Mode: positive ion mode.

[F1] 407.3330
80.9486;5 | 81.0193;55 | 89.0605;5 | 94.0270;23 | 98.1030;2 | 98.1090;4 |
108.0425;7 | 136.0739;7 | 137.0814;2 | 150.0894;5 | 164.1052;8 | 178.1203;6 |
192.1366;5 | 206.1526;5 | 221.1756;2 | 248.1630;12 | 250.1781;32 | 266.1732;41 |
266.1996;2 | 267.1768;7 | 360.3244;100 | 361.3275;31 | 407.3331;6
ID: Best ion formula, uncertain: C23H45NNaO3+. What was isolated is the M+1 isotope of that ion. Retention time: 317 s.

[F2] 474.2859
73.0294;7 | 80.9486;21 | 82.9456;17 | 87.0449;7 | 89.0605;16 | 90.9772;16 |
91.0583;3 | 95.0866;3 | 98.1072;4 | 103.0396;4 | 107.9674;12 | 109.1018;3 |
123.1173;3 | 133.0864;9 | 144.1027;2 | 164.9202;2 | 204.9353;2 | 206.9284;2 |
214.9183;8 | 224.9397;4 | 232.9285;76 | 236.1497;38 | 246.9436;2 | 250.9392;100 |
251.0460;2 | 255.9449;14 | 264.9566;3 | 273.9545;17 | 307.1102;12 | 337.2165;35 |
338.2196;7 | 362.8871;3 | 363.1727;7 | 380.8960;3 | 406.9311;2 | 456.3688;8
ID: Low-mass fragments fit 133.0864 C6H13O3+, 89.0605 C4H9O2+, 87.0449 C4H7O2+, 73.0294 C3H5O2+. Often a marker: 89.0605 (polyethylene glycol unit); isomers are possible. Retention time: 262 s.

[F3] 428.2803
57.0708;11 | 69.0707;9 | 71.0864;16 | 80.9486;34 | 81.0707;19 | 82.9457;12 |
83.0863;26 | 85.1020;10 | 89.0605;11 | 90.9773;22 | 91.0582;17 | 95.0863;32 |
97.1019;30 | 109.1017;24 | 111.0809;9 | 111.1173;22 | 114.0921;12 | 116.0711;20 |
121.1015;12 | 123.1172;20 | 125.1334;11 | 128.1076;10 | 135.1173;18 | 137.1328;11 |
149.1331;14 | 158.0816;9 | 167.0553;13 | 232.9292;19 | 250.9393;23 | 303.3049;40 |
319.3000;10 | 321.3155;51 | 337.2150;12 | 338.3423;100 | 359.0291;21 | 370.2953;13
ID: Best ion formula, uncertain: C21H43NNaO4S+. This ion alone may not settle the call. Retention time: 263 s.
Peaks: 321.3155 C20H42NaO+; 319.3000 C20H40NaO+; 158.0816 C7H12NO3+; 149.1331 C11H17+; 137.1328 C10H17+; 135.1173 C10H15+; 128.1076 C7H14NO+; 125.1334 C9H17+; 121.1015 C9H13+; 116.0711 C5H10NO2+; 114.0921 C6H12NO+; 111.1173 C8H15+; 111.0809 C7H11O+; 109.1017 C8H13+; 97.1019 C7H13+; 95.0863 C7H11+; 91.0582 C4H11S+; 85.1020 C6H13+; 83.0863 C6H11+; 81.0707 C6H9+; 71.0864 C5H11+; 69.0707 C5H9+; 57.0708 C4H9+

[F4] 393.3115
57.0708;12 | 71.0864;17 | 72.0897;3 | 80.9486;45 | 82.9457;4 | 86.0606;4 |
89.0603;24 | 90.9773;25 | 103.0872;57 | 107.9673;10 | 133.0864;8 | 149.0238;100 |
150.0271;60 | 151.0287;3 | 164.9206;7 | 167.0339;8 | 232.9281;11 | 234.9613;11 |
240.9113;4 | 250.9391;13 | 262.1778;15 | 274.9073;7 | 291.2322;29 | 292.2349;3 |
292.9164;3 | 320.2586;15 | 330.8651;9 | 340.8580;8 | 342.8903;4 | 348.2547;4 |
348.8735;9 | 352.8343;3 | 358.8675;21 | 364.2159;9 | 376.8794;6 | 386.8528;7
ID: Best ion formula, uncertain: C23H41N2O3+. Retention time: 202 s.
Peaks: 320.2586 C20H34NO2+; 291.2322 C19H31O2+; 149.0238 C8H5O3+; 103.0872 C4H11N2O+; 86.0606 C4H8NO+; 71.0864 C5H11+; 57.0708 C4H9+

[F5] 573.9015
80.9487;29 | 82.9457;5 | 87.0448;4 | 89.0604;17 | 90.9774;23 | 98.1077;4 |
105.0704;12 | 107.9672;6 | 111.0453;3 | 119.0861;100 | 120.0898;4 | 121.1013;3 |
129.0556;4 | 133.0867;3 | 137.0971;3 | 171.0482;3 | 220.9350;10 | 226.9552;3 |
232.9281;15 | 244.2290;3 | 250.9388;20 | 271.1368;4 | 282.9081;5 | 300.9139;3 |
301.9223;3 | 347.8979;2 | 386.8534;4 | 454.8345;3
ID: Low-mass fragments fit 119.0861 C9H11+, 105.0704 C8H9+, 89.0604 C4H9O2+. Often a marker: 89.0604 (polyethylene glycol unit); isomers are possible. Retention time: 201 s.

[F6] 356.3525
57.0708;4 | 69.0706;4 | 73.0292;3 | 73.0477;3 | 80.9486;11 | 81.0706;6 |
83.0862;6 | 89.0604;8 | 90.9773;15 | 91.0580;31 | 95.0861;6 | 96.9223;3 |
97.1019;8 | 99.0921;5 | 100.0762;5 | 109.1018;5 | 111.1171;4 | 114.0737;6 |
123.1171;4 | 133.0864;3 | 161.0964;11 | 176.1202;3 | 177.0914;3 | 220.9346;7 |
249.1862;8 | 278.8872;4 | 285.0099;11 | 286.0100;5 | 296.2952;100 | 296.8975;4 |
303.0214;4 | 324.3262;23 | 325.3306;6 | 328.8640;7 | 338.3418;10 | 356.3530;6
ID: Best ion formula, uncertain: C22H46NO2+. Retention time: 345 s.
Peaks: 356.3530 precursor; 338.3418 C22H44NO+; 324.3262 C21H42NO+; 296.2952 C19H38NO+; 111.1171 C8H15+; 109.1018 C8H13+; 100.0762 C5H10NO+; 97.1019 C7H13+; 95.0861 C7H11+; 83.0862 C6H11+; 81.0706 C6H9+

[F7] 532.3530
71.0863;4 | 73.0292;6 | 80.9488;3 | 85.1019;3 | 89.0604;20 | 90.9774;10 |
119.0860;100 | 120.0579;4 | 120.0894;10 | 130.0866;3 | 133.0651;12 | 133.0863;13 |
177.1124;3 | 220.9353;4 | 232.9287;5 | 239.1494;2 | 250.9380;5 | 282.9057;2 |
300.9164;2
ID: Low-mass fragments fit 119.0860 C9H11+, 89.0604 C4H9O2+, 73.0292 C3H5O2+. Often a marker: 89.0604 (polyethylene glycol unit); isomers are possible. Retention time: 210 s.

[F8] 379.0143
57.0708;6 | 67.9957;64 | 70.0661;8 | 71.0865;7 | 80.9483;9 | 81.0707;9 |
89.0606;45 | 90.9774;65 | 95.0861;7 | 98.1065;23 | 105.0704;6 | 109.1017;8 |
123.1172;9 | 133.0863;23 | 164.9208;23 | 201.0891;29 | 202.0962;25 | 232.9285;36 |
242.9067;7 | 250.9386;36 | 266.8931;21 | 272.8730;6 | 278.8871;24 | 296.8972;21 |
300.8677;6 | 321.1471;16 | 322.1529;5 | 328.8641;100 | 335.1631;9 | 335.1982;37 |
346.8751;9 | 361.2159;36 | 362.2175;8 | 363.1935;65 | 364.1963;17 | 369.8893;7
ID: Low-mass fragments fit 109.1017 C8H13+, 105.0704 C8H9+, 95.0861 C7H11+, 89.0606 C4H9O2+, 81.0707 C6H9+, 71.0865 C5H11+, 70.0661 C4H8N+, 57.0708 C4H9+. Often a marker: 89.0606 (polyethylene glycol unit); isomers are possible. Retention time: 200 s.

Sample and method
MS platform: Q Exactive Plus
Run type: pooled QC
Study: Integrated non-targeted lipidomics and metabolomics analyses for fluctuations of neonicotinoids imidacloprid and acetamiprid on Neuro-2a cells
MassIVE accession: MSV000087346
